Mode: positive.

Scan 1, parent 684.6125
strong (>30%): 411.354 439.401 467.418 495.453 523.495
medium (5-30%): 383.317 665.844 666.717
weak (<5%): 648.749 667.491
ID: The ion is C41H82NO6+. tR 25.3 min.

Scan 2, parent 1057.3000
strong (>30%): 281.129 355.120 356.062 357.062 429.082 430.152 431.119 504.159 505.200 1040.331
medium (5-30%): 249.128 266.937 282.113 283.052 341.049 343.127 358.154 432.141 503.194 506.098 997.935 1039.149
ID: Likely siloxane background ion. This scan alone may not settle the call. Estimated probability 0.90. tR 25.2 min.

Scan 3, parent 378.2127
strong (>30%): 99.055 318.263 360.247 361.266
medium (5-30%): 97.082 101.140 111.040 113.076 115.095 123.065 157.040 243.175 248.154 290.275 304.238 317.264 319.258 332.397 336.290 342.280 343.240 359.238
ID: Tentative composition C17H32NO8+. This scan alone may not settle the call. tR 25.3 min.

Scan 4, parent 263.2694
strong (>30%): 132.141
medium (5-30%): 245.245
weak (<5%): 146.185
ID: Tentative composition C14H35N2O2+. This scan alone may not settle the call. Much of the strong signal is not assigned to this ion. tR 25.4 min.

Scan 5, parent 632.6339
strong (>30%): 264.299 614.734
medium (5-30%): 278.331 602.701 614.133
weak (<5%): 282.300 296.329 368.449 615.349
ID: Tentative composition C42H82NO2+. This scan alone may not settle the call. Much of the strong signal is not assigned to this ion. tR 25.2 min.

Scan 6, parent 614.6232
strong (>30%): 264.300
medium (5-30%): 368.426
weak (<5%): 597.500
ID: Tentative composition C42H80NO+. This scan alone may not settle the call. Much of the strong signal is not assigned to this ion. tR 25.4 min.

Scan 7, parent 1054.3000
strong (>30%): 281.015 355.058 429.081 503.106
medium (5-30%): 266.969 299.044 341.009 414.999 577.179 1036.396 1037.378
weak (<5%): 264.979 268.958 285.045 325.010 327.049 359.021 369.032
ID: Likely siloxane background ion. This scan alone may not settle the call. Estimated probability 0.93. tR 25.1 min.

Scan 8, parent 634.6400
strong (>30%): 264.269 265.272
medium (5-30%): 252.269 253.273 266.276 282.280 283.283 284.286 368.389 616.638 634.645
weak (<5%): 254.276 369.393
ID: Tentative composition C42H82NO2+. The selected precursor is its M+2 isotope peak. tR 25.4 min.

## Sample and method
Instrument: LTQ Velos ETD
Method: LC-MS/MS lipidomics, positive mode
Run type: pooled QC
Study: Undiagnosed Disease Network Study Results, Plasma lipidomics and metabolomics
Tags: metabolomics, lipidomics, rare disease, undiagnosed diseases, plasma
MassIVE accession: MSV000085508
